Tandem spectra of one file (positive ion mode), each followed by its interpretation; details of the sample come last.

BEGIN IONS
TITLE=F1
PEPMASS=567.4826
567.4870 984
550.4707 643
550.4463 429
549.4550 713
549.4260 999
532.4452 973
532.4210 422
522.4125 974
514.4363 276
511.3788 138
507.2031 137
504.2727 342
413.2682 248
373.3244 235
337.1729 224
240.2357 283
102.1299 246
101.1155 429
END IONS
Precursor loses H2O + NH3 to 532.4452. Retention 2.8 min.

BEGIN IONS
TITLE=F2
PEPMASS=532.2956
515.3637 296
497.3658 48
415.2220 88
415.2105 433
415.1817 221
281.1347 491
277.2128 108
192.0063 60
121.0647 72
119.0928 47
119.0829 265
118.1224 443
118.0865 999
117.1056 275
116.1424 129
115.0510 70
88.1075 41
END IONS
By mass alone: 118.1224 C6H16NO+, 118.0865 C5H12NO2+, 116.1424 C7H18N+. Retention 0.6 min.

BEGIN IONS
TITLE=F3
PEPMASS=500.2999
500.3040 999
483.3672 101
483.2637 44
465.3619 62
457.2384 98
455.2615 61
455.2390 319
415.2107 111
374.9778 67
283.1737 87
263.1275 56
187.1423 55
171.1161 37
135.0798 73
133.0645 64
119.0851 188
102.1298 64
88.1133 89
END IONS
By mass alone: 119.0851 C9H11+, 88.1133 C5H14N+. Retention 1.2 min.

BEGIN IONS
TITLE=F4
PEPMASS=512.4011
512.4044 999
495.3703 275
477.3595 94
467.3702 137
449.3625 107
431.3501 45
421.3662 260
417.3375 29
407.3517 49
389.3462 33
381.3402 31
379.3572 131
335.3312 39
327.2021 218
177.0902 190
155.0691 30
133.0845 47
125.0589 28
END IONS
Unassigned. Retention 3.7 min.

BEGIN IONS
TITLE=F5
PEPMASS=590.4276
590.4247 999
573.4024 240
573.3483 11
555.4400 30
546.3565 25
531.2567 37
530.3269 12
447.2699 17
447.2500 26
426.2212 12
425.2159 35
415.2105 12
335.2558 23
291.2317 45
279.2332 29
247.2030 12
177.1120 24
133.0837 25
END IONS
C31H60NO9+; most likely C31H56O9 as [M+NH4]+. No structure assigned. A better scan would help confirm this. Estimated probability 0.71. Retention 1.5 min.
Ranked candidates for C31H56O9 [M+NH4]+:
  CCCCCCCCCc1ccc(OCCOCCOCCOCCOCCOCCOCCOCCO)cc1 0.25
  something else 0.75

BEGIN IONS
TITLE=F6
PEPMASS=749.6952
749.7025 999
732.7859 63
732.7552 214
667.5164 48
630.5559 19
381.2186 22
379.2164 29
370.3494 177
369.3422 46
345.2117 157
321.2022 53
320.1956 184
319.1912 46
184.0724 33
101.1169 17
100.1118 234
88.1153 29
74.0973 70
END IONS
By mass alone: 100.1118 C6H14N+, 74.0973 C4H12N+. Retention 10.7 min.

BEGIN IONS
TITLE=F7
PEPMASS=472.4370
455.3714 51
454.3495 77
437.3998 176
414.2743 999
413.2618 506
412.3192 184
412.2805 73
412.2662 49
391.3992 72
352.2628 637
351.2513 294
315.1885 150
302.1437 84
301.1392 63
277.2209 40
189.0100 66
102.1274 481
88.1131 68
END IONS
Precursor loses H2O + NH3 to 437.3998. By mass alone: 102.1274 C6H16N+, 88.1131 C5H14N+. Retention 4.2 min.

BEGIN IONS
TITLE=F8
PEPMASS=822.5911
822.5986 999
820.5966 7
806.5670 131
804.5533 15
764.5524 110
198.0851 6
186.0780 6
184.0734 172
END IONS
Ion formula probably C47H83NO8P+. Retention 6.0 min.

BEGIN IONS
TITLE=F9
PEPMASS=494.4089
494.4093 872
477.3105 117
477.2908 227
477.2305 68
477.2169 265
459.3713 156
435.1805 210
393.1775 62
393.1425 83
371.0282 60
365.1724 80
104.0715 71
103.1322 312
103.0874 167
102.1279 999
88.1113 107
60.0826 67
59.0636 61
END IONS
Precursor loses H2O + NH3 to 459.3713. By mass alone: 104.0715 C4H10NO2+, 103.0874 C4H11N2O+, 102.1279 C6H16N+, 88.1113 C5H14N+. Retention 3.9 min.

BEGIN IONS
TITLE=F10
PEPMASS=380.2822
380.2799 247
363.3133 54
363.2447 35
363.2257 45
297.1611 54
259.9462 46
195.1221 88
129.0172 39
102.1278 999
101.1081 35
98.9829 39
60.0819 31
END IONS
Ion formula probably C22H38NO4+. A better scan would help confirm this. Estimated probability 0.74. Retention 1.1 min.
Ranked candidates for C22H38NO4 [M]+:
  CCC(C)(C)C(O)(C(=O)OCC[N+](CC)(CC)CC)c1ccc(OC)cc1 0.11
  something else 0.89

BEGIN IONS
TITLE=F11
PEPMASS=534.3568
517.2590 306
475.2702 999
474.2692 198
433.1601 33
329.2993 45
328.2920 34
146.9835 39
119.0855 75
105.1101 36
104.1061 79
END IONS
By mass alone: 119.0855 C9H11+, 104.1061 C5H14NO+. Retention 1.9 min.

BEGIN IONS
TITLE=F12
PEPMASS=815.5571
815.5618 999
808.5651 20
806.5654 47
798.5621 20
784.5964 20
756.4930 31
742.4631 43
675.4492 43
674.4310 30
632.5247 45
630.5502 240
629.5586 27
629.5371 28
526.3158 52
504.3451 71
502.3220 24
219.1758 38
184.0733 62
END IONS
Ion formula probably C46H81NaO8P+. Another ion of the same compound would help confirm this. Estimated probability 0.69. Retention 6.3 min.

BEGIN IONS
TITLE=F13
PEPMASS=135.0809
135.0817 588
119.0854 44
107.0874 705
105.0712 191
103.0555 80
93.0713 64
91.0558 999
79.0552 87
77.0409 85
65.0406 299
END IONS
Ion formula probably C9H11O+. A better scan would help confirm this. Retention 0.8 min.

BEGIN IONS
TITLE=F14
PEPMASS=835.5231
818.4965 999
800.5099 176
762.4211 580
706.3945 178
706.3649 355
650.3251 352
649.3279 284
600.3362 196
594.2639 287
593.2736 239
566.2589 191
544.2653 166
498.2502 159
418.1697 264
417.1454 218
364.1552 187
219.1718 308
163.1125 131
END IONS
Precursor loses NH3 to 818.4965. By mass alone: 163.1125 C11H15O+. Retention 4.5 min.

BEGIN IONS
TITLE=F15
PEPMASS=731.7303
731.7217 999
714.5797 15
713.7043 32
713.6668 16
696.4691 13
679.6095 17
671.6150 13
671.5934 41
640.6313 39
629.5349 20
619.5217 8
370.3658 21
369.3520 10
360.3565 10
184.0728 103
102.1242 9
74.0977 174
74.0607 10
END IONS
By mass alone: 74.0977 C4H12N+, 74.0607 C3H8NO+. Retention 9.2 min.

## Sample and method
Species: Homo sapiens
Study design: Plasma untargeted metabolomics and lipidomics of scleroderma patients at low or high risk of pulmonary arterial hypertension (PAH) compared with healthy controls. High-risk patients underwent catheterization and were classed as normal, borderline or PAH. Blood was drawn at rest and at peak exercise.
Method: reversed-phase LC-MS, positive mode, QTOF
Material: plasma
Clinical group: scleroderma with PAH
Treatment: rest
Project: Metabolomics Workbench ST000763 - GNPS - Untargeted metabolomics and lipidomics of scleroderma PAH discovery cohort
